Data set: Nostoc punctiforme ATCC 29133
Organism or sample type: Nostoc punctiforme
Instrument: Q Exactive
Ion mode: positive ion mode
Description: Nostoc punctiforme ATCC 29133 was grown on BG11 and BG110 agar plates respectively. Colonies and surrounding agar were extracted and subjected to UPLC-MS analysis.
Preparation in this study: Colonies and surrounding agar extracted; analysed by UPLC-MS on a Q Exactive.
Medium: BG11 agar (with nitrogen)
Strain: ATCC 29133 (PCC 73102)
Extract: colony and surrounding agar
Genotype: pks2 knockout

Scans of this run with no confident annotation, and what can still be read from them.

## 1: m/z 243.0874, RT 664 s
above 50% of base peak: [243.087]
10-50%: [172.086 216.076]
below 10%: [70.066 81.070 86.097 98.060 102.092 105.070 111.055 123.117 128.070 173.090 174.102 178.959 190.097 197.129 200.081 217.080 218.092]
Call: Fragments with one fitting formula: 111.055 C5H7N2O+.

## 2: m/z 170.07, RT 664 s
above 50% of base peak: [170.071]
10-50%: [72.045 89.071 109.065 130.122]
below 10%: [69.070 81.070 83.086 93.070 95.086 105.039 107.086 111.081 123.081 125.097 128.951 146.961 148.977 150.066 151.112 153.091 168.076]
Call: Fragments with one fitting formula: 109.065 C7H9O+, 107.086 C8H11+, 93.070 C7H9+, 89.071 C3H9N2O+.

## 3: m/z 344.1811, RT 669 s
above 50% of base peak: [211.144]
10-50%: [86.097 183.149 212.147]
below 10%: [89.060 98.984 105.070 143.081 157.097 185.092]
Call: Fragments with one fitting formula: 105.070 C8H9+, 89.060 C4H9O2+, 86.097 C5H12N+.
